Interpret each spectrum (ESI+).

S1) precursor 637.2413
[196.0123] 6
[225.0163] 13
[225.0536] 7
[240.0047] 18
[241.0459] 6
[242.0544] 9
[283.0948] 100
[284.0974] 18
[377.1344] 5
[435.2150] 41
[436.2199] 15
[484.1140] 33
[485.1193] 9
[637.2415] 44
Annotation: Ion formula probably C36H38NaO9+. This scan alone may not settle the call. (p = 0.68). It comes off at 8.0 min.
Peaks: 225.0163: C11H6NaO4+; 225.0536: C12H10NaO3+; 283.0948: C15H16NaO4+; 435.2150: C25H32NaO5+; 484.1140: C26H21NaO8+•; 637.2415: precursor

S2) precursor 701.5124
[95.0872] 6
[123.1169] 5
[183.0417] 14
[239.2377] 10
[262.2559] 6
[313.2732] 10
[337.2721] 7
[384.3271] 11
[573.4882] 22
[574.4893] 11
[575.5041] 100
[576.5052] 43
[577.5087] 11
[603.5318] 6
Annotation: [M+H]+ of C39H73O8P; a weak lead is 1-palmitoyl-2-linoleoyl-glycero-3-phosphoethanol, CCCCCC=CCC=CCCCCCCCC(=O)OC(COC(=O)CCCCCCCCCCCCCCC)COP(=O)(O)OCC or something close to it. Class: Glycerophospholipids. (p = 0.54). It comes off at 9.7 min.
Structure candidates for C39H73O8P [M+H]+, most likely first: 0.54 1-palmitoyl-2-linoleoyl-glycero-3-phosphoethanol, CCCCCC=CCC=CCCCCCCCC(=O)OC(COC(=O)CCCCCCCCCCCCCCC)COP(=O)(O)OCC; 0.13 CCCCCC=CCC=CCCCCCCCC(=O)OCC(COP(=O)(O)OCC)OC(=O)CCCCCCCCCCCCCCC; 0.03 CCCCCC=CCC=CCCCCCCCC(=O)OC(COC(=O)C(C)CCCCCCCCCCCCC)COP(=O)(O)OCC; 0.30 none of these
Peaks: 123.1169: C9H15+; 183.0417: C5H12O5P+; 239.2377: C16H31O+; 313.2732: C19H37O3+; 573.4882: C37H65O4+; 575.5041: C37H67O4+

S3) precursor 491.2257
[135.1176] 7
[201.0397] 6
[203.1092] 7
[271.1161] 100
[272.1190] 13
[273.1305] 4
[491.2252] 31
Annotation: Likely formula C24H36O9 ([M+Na]+, ion C24H36NaO9+). This scan alone may not settle the call. (p = 0.83). It comes off at 6.0 min.
Peaks: 135.1176: C10H15+; 201.0397: C8H9O6+; 271.1161: C11H20NaO6+; 273.1305: C11H22NaO6+; 491.2252: precursor

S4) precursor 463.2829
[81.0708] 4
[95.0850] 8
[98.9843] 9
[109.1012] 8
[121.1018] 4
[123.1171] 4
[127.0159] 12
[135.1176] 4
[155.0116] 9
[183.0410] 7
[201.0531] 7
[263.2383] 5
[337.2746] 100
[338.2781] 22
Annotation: [M+H]+ of C23H43O7P; a weak lead is CCCCCC=CCC=CCCCCCCCC(=O)OCC(O)COP(=O)(O)OCC or something close to it. Class: Glycerophospholipids. (p = 0.53). It comes off at 7.4 min.
Structure candidates for C23H43O7P [M+H]+, most likely first: 0.41 CCCCCC=CCC=CCCCCCCCC(=O)OCC(O)COP(=O)(O)OCC; 0.05 CCCCCC=CCC=CCCCCCCCC(=O)OC(CO)COP(=O)(O)OCC (in silico); 0.54 none of these
Peaks: 81.0708: C6H9+; 95.0850: C7H11+; 98.9843: H4O4P+; 109.1012: C8H13+; 121.1018: C9H13+; 127.0159: C2H8O4P+; 155.0116: C3H8O5P+; 201.0531: C5H14O6P+; 263.2383: C18H31O+; 337.2746: C21H37O3+

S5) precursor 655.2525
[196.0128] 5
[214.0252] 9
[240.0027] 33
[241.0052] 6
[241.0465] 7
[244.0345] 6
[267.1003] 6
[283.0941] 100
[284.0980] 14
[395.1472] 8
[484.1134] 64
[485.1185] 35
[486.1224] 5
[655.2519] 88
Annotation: Likely formula C36H40O10 ([M+Na]+, ion C36H40NaO10+). (p = 0.80). It comes off at 7.0 min.
Structure candidates for C36H40O10 [M+Na]+, most likely first: 0.15 COc1ccc2ccc(=O)oc2c1CC1OC2(C=Cc3c(cc4occc4c3OCC=C(C)CCC(O)C(C)(C)O)O2)OC1(C)C (in silico); 0.85 none of these
Peaks: 267.1003: C15H16NaO3+; 283.0941: C15H16NaO4+; 395.1472: C21H24NaO6+; 484.1134: C26H21NaO8+•; 655.2519: precursor

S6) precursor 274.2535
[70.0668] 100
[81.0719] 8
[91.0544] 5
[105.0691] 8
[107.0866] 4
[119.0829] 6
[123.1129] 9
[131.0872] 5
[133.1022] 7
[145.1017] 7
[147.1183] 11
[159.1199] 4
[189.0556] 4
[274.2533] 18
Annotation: Low-mass fragments fit 145.1017 C11H13+, 91.0544 C7H7+. No confident formula. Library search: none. It comes off at 6.0 min.

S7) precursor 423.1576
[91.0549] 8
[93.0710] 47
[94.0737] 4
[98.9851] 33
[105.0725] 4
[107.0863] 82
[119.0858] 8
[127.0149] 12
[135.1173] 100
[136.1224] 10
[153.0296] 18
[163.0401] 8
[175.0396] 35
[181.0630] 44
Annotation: Ion formula probably C21H28O7P+. (p = 0.54). It comes off at 6.1 min.
Peaks: 91.0549: C7H7+; 93.0710: C7H9+; 98.9851: H4O4P+; 107.0863: C8H11+; 119.0858: C9H11+; 127.0149: C2H8O4P+; 135.1173: C10H15+; 163.0401: C9H7O3+; 175.0396: C10H7O3+; 181.0630: C6H14O4P+

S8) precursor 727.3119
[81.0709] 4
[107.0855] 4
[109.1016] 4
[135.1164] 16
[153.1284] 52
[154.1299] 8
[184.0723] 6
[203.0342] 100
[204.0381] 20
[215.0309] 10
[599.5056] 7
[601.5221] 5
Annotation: Likely formula C42H46O11 ([M+H]+, ion C42H47O11+). Class: Coumarins and derivatives. (p = 0.84). It comes off at 7.9 min.
Structure candidates for C42H46O11 [M+H]+, most likely first: 0.50 Paradisin A, CC(=CCOc1c2ccoc2cc2oc(=O)ccc12)CCC(OC(C)(C)C(O)CCC(C)=CCOc1c2ccoc2cc2oc(=O)ccc12)C(C)(C)O; 0.24 CC(=CCOc1c2c(cc3occc13)OC1(C=C2)OC(CCC(C)=CCOc2c3ccoc3cc3oc(=O)ccc23)C(C)(C)O1)CCC(O)C(C)(C)O; 0.04 CC(=CCOc1c2c(cc3ccoc13)OC1(C=C2)OC(CCC(C)=CCOc2c3ccoc3cc3oc(=O)ccc23)C(C)(C)O1)CCC(O)C(C)(C)O; 0.22 none of these
Peaks: 107.0855: C8H11+; 135.1164: C10H15+; 153.1284: C10H17O+; 203.0342: C11H7O4+

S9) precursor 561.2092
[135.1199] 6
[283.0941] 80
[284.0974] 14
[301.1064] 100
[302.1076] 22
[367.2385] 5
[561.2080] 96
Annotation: Likely formula C30H34O9 ([M+Na]+, ion C30H34NaO9+). (p = 0.83). It comes off at 6.3 min.
Structure candidates for C30H34O9 [M+Na]+, most likely first: 0.22 COc1ccc2c(c1CC(O)C(C)(C)O)OC1(C=C2)OC(Cc2c(OC)ccc3ccc(=O)oc23)C(C)(C)O1; 0.07 COc1ccc2ccc(=O)oc2c1CC(OC(Cc1c(OC)ccc2ccc(=O)oc12)C(C)(C)O)C(C)(C)O (in silico); 0.06 C=C(C(=O)OC1CC(=O)C(C2OC(=O)C(=C)C2CCC(C)=O)=C1C)C(C=C1C(=O)C=CC1(C)O)CCC(C)=O; 0.65 none of these
Peaks: 283.0941: C15H16NaO4+; 301.1064: C15H18NaO5+; 561.2080: precursor

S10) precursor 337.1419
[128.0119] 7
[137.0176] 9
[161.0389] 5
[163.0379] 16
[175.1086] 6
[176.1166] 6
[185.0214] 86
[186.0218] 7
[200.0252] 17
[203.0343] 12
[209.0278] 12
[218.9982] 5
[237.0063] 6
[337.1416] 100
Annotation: Likely Anisocoumarin h, CC(C)=CC(O)CC(C)=CCOc1ccc2ccc(=O)oc2c1 or a close isomer (C19H22O4, [M+Na]+). (p = 0.74). It comes off at 6.4 min.
Peaks: 163.0379: C7H8NaO3+; 185.0214: C9H6NaO3+; 203.0343: C11H7O4+; 337.1416: precursor

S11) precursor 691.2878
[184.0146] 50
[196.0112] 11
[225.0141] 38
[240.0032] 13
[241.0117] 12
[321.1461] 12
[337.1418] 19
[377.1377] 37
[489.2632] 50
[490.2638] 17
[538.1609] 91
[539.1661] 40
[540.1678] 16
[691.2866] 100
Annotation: [M+Na]+ of C40H44O9; a weak lead is CC(=CCOc1c2c(cc3occc13)OC1(C=C2)OC(CCC(C)=CCOc2ccc3ccc(=O)oc3c2)C(C)(C)O1)CCC1OC1(C)C or something close to it. (p = 0.51). It comes off at 8.4 min.
Structure candidates for C40H44O9 [M+Na]+, most likely first: 0.30 CC(=CCOc1c2c(cc3occc13)OC1(C=C2)OC(CCC(C)=CCOc2ccc3ccc(=O)oc3c2)C(C)(C)O1)CCC1OC1(C)C; 0.14 CC(=CCOc1ccc2c(c1)OC1(C=C2)OC(CCC(C)=CCOc2c3ccoc3cc3oc(=O)ccc23)C(C)(C)O1)CCC1OC1(C)C; 0.05 CC(=CCOc1coc2cc3c(cc12)C=CC1(O3)OC(CCC(C)=CCOc2ccc3ccc(=O)oc3c2)C(C)(C)O1)CCC1OC1(C)C; 0.05 CC(=CCOc1cccc2c1C=CC1(O2)OC(CCC(C)=CCOc2c3ccoc3cc3oc(=O)ccc23)C(C)(C)O1)CCC1OC1(C)C; 0.03 CC(=CCOC1=CC2(Oc3cc4occc4cc31)OC(CCC(C)=CCOc1ccc3ccc(=O)oc3c1)C(C)(C)O2)CCC1OC1(C)C; 0.43 none of these
Peaks: 241.0117: C11H6NaO5+; 321.1461: C19H22NaO3+; 337.1418: C19H22NaO4+; 538.1609: C30H27NaO8+•; 691.2866: precursor

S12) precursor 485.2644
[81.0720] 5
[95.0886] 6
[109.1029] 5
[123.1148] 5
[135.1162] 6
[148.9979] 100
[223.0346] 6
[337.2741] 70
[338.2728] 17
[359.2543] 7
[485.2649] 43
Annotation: [M+Na]+ of C23H43O7P; a weak lead is CCCCCC=CCC=CCCCCCCCC(=O)OCC(O)COP(=O)(O)OCC or something close to it. (p = 0.52). It comes off at 7.4 min.
Structure candidates for C23H43O7P [M+Na]+, most likely first: 0.35 CCCCCC=CCC=CCCCCCCCC(=O)OCC(O)COP(=O)(O)OCC; 0.07 CCCCCC=CCC=CCCCCCCCC(=O)OCC(O)COP(=O)(OC)OC (in silico); 0.58 none of these
Peaks: 135.1162: C10H15+; 148.9979: C2H7NaO4P+; 223.0346: C5H13NaO6P+; 337.2741: C21H37O3+; 485.2649: precursor

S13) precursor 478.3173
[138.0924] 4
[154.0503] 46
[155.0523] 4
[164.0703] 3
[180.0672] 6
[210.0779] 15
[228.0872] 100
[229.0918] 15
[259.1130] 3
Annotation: Ion formula probably C27H44NO6+. This ion alone may not settle the call. (p = 0.58). It comes off at 5.7 min.
Peaks: 138.0924: C8H12NO+; 154.0503: C7H8NO3+; 228.0872: C10H14NO5+

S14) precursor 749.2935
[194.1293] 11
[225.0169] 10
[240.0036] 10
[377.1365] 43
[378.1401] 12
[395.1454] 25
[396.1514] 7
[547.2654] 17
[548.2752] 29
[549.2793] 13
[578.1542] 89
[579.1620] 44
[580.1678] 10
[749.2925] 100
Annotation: [M+Na]+ of C42H46O11; a weak lead is CC(=CCOc1c2c(cc3occc13)OC1(C=C2)OC(CCC(C)=CCOc2c3ccoc3cc3oc(=O)ccc23)C(C)(C)O1)CCC(O)C(C)(C)O or something close to it. Class: Coumarins and derivatives. (p = 0.51). It comes off at 7.9 min.
Structure candidates for C42H46O11 [M+Na]+, most likely first: 0.37 CC(=CCOc1c2c(cc3occc13)OC1(C=C2)OC(CCC(C)=CCOc2c3ccoc3cc3oc(=O)ccc23)C(C)(C)O1)CCC(O)C(C)(C)O; 0.19 Paradisin A, CC(=CCOc1c2ccoc2cc2oc(=O)ccc12)CCC(OC(C)(C)C(O)CCC(C)=CCOc1c2ccoc2cc2oc(=O)ccc12)C(C)(C)O; 0.04 CC(=CCOc1c2c(cc3ccoc13)OC1(C=C2)OC(CCC(C)=CCOc2c3ccoc3cc3oc(=O)ccc23)C(C)(C)O1)CCC(O)C(C)(C)O; 0.40 none of these
Peaks: 225.0169: C11H6NaO4+; 377.1365: C21H22NaO5+; 395.1454: C30H19O+; 547.2654: C40H35O2+; 578.1542: C32H27NaO9+•; 579.1620: C32H28NaO9+; 749.2925: precursor

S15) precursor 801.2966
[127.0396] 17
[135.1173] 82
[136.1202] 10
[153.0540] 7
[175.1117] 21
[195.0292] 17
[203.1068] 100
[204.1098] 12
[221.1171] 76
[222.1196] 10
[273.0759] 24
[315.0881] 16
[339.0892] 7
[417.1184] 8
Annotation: Low-mass fragments fit 135.1173 C10H15+, 127.0396 C6H7O3+. No confident formula. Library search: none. It comes off at 5.7 min.

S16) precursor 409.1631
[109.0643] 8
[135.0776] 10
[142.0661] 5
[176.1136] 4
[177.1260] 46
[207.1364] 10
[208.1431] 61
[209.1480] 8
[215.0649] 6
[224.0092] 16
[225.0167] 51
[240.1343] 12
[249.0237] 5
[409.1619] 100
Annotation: Ion formula C22H26NaO6+; adduct and structure open. (p = 0.99). It comes off at 6.3 min.
Peaks: 109.0643: C7H9O+; 135.0776: C7H12NaO+; 177.1260: C10H18NaO+; 207.1364: C11H20NaO2+; 225.0167: C11H6NaO4+; 409.1619: precursor

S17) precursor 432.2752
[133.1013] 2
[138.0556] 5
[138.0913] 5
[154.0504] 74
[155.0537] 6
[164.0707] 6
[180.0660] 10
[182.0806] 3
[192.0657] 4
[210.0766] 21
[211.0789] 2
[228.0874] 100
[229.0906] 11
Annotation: Low-mass fragments fit 154.0504 C7H8NO3+, 138.0913 C8H12NO+. No confident formula. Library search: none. It comes off at 5.8 min.

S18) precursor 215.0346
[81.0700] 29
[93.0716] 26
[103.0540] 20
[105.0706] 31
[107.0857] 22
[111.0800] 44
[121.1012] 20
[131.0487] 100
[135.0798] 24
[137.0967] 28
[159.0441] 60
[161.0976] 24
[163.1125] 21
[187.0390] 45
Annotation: Likely formula C12H6O4 ([M+H]+, ion C12H7O4+). Much of the strong signal is not assigned to this ion. It comes off at 6.8 min.

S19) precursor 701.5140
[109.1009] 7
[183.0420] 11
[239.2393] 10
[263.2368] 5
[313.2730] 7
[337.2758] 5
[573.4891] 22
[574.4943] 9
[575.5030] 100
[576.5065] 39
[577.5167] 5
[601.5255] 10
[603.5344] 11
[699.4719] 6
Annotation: [M+H]+ of C39H73O8P; a weak lead is 1-palmitoyl-2-linoleoyl-glycero-3-phosphoethanol, CCCCCC=CCC=CCCCCCCCC(=O)OC(COC(=O)CCCCCCCCCCCCCCC)COP(=O)(O)OCC or something close to it. (p = 0.54). It comes off at 9.5 min.
Structure candidates for C39H73O8P [M+H]+, most likely first: 0.54 1-palmitoyl-2-linoleoyl-glycero-3-phosphoethanol, CCCCCC=CCC=CCCCCCCCC(=O)OC(COC(=O)CCCCCCCCCCCCCCC)COP(=O)(O)OCC; 0.13 CCCCCC=CCC=CCCCCCCCC(=O)OCC(COP(=O)(O)OCC)OC(=O)CCCCCCCCCCCCCCC; 0.03 CCCCCC=CCC=CCCCCCCCC(=O)OC(COC(=O)C(C)CCCCCCCCCCCCC)COP(=O)(O)OCC; 0.30 none of these
Peaks: 109.1009: C8H13+; 183.0420: C5H12O5P+; 263.2368: C18H31O+; 573.4891: C37H65O4+; 575.5030: C37H67O4+; 603.5344: C39H71O4+ (H3PO4 lost)

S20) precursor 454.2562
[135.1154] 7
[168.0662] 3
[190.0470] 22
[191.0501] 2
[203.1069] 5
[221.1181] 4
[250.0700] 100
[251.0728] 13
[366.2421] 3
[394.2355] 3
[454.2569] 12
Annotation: Candidate ion formulas, none certain: C20H41NO8P+ (score 0.14, explains 80%). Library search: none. It comes off at 5.9 min.

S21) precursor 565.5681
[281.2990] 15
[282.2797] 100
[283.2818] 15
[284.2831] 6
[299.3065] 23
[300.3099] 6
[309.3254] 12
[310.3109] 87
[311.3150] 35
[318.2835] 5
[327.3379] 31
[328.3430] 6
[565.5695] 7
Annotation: [M+H]+ of C36H72N2O2; a weak lead is N-[2-(hexadecanoylamino)ethyl]octadecanamide, CCCCCCCCCCCCCCCCCC(=O)NCCNC(=O)CCCCCCCCCCCCCCC or something close to it. Class: Fatty Acyls. (p = 0.52). It comes off at 8.8 min.
Structure candidates for C36H72N2O2 [M+H]+, most likely first: 0.43 N-[2-(hexadecanoylamino)ethyl]octadecanamide, CCCCCCCCCCCCCCCCCC(=O)NCCNC(=O)CCCCCCCCCCCCCCC; 0.57 none of these
Peaks: 282.2797: C18H36NO+; 299.3065: C18H39N2O+; 310.3109: C20H40NO+; 327.3379: C20H43N2O+; 565.5695: precursor

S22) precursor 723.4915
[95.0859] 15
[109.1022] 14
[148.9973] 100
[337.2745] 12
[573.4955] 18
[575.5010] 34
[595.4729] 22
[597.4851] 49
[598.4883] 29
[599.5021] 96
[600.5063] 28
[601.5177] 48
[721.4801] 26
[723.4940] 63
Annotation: [M+Na]+ of C39H73O8P; a weak lead is 1-palmitoyl-2-linoleoyl-glycero-3-phosphoethanol, CCCCCC=CCC=CCCCCCCCC(=O)OC(COC(=O)CCCCCCCCCCCCCCC)COP(=O)(O)OCC or something close to it. (p = 0.58). It comes off at 10.1 min.
Peaks: 95.0859: C7H11+; 109.1022: C8H13+; 148.9973: C2H7NaO4P+; 337.2745: C21H37O3+; 575.5010: C35H68NaO4+; 599.5021: C37H68NaO4+; 601.5177: C37H70NaO4+; 723.4940: precursor

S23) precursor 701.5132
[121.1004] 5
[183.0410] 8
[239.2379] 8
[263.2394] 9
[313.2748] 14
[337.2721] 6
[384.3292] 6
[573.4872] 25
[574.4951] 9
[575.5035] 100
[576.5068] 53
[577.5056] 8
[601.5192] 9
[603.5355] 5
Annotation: [M+H]+ of C39H73O8P; a weak lead is 1-palmitoyl-2-linoleoyl-glycero-3-phosphoethanol, CCCCCC=CCC=CCCCCCCCC(=O)OC(COC(=O)CCCCCCCCCCCCCCC)COP(=O)(O)OCC or something close to it. Class: Glycerophospholipids. (p = 0.55). It comes off at 9.7 min.
Structure candidates for C39H73O8P [M+H]+, most likely first: 0.55 1-palmitoyl-2-linoleoyl-glycero-3-phosphoethanol, CCCCCC=CCC=CCCCCCCCC(=O)OC(COC(=O)CCCCCCCCCCCCCCC)COP(=O)(O)OCC; 0.13 CCCCCC=CCC=CCCCCCCCC(=O)OCC(COP(=O)(O)OCC)OC(=O)CCCCCCCCCCCCCCC; 0.03 CCCCCC=CCC=CCCCCCCCC(=O)OC(COC(=O)C(C)CCCCCCCCCCCCC)COP(=O)(O)OCC; 0.29 none of these
Peaks: 239.2379: C16H31O+; 313.2748: C19H37O3+; 573.4872: C37H65O4+; 575.5035: C37H67O4+; 601.5192: C39H69O4+ (H5O4P lost); 603.5355: C39H71O4+ (H3PO4 lost)

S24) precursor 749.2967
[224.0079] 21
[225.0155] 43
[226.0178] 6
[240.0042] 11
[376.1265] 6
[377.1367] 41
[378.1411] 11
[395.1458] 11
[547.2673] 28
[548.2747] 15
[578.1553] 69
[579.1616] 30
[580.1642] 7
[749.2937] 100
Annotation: [M+Na]+ of C42H46O11; a weak lead is CC(=CCOc1c2c(cc3occc13)OC1(C=C2)OC(CCC(C)=CCOc2c3ccoc3cc3oc(=O)ccc23)C(C)(C)O1)CCC(O)C(C)(C)O or something close to it. (p = 0.51). It comes off at 7.7 min.
Structure candidates for C42H46O11 [M+Na]+, most likely first: 0.37 CC(=CCOc1c2c(cc3occc13)OC1(C=C2)OC(CCC(C)=CCOc2c3ccoc3cc3oc(=O)ccc23)C(C)(C)O1)CCC(O)C(C)(C)O; 0.19 Paradisin A, CC(=CCOc1c2ccoc2cc2oc(=O)ccc12)CCC(OC(C)(C)C(O)CCC(C)=CCOc1c2ccoc2cc2oc(=O)ccc12)C(C)(C)O; 0.04 CC(=CCOc1c2c(cc3ccoc13)OC1(C=C2)OC(CCC(C)=CCOc2c3ccoc3cc3oc(=O)ccc23)C(C)(C)O1)CCC(O)C(C)(C)O; 0.40 none of these
Peaks: 225.0155: C11H6NaO4+; 377.1367: C21H22NaO5+; 547.2673: C31H40NaO7+; 578.1553: C32H27NaO9+•; 749.2937: precursor

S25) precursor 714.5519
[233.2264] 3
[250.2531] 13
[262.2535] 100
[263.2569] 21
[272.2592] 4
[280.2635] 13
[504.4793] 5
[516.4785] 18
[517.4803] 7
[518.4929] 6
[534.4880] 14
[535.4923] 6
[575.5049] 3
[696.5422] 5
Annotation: A weak lead: HexCer 34:2;O3, C40H75NO9, [M+H]+. (p = 0.53). It comes off at 9.9 min.
Peaks: 250.2531: C17H32N+; 262.2535: C18H32N+; 272.2592: C16H34NO2+; 280.2635: C18H34NO+; 504.4793: C33H62NO2+; 516.4785: C34H62NO2+; 518.4929: C34H64NO2+; 534.4880: C34H64NO3+; 696.5422: C40H74NO8+ (H2O lost)

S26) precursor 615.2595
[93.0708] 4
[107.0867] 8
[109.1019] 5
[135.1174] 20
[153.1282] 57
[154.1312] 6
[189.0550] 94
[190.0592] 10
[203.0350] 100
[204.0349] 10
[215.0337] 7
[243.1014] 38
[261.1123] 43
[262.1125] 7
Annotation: Ion formula probably C36H39O9+. This ion alone may not settle the call. (p = 0.66). It comes off at 8.2 min.
Peaks: 93.0708: C7H9+; 107.0867: C8H11+; 109.1019: C8H13+; 135.1174: C10H15+; 153.1282: C10H17O+; 189.0550: C11H9O3+; 203.0350: C11H7O4+; 215.0337: C12H7O4+; 243.1014: C15H15O3+; 261.1123: C15H17O4+

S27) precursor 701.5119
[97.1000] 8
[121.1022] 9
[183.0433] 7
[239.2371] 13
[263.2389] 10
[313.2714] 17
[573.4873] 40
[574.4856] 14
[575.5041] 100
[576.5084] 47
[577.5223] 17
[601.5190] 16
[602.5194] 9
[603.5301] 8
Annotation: [M+H]+ of C39H73O8P; a weak lead is CCCCCC=CCC=CCCCCCCCC(=O)OCC(COP(=O)(O)OCC)OC(=O)CCCCCCCCCCCCCCC or something close to it. Class: Glycerophospholipids. This scan alone may not settle the call. (p = 0.52). It comes off at 9.3 min.
Structure candidates for C39H73O8P [M+H]+, most likely first: 0.30 1-palmitoyl-2-linoleoyl-glycero-3-phosphoethanol, CCCCCC=CCC=CCCCCCCCC(=O)OC(COC(=O)CCCCCCCCCCCCCCC)COP(=O)(O)OCC; 0.12 CCCCCC=CCC=CCCCCCCCC(=O)OCC(COP(=O)(O)OCC)OC(=O)CCCCCCCCCCCCCCC; 0.58 none of these
Peaks: 121.1022: C9H13+; 239.2371: C16H31O+; 573.4873: C37H65O4+; 575.5041: C37H67O4+; 577.5223: C37H69O4+; 601.5190: C39H69O4+ (H5O4P lost)

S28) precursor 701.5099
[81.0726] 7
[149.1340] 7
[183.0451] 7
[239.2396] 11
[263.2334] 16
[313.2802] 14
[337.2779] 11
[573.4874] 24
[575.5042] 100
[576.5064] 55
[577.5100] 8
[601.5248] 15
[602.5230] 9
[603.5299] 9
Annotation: [M+H]+ of C39H73O8P; a weak lead is 1-palmitoyl-2-linoleoyl-glycero-3-phosphoethanol, CCCCCC=CCC=CCCCCCCCC(=O)OC(COC(=O)CCCCCCCCCCCCCCC)COP(=O)(O)OCC or something close to it. Class: Glycerophospholipids. (p = 0.54). It comes off at 9.3 min.
Structure candidates for C39H73O8P [M+H]+, most likely first: 0.54 1-palmitoyl-2-linoleoyl-glycero-3-phosphoethanol, CCCCCC=CCC=CCCCCCCCC(=O)OC(COC(=O)CCCCCCCCCCCCCCC)COP(=O)(O)OCC; 0.13 CCCCCC=CCC=CCCCCCCCC(=O)OCC(COP(=O)(O)OCC)OC(=O)CCCCCCCCCCCCCCC; 0.03 CCCCCC=CCC=CCCCCCCCC(=O)OC(COC(=O)C(C)CCCCCCCCCCCCC)COP(=O)(O)OCC; 0.30 none of these
Peaks: 183.0451: C12H7O2+; 573.4874: C37H65O4+; 575.5042: C37H67O4+

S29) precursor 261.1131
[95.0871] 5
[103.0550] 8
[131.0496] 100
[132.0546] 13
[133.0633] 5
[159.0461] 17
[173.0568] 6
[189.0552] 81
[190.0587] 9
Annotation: [M+H]+ of C15H16O4; a weak lead is Isomeranzin, COc1ccc2ccc(=O)oc2c1CC(=O)C(C)C or something close to it. (p = 0.56). It comes off at 6.0 min.
Structure candidates, most likely first: 0.13 Meranzin, COc1ccc2ccc(=O)oc2c1CC(O)C(C)(C)O as [M+H-H2O]+; 0.09 Isomeranzin, COc1ccc2ccc(=O)oc2c1CC(=O)C(C)C as [M+H]+; 0.08 Meranzin, COc1ccc2ccc(=O)oc2c1CC1OC1(C)C as [M+H]+; 0.70 none of these
Peaks: 103.0550: C8H7+; 131.0496: C9H7O+; 189.0552: C11H9O3+ (C4H8O lost)

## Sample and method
Source given for the study: food metagenome
MS platform: maXis
Food category: food_source_plant
Extract: ethanol-water (19:1)
Setting: solid material, frozen
Material: Pomelo_peel
Method: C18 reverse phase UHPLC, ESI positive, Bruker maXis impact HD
Study: GFOP - Food - Beverage - Data set 1
Keywords: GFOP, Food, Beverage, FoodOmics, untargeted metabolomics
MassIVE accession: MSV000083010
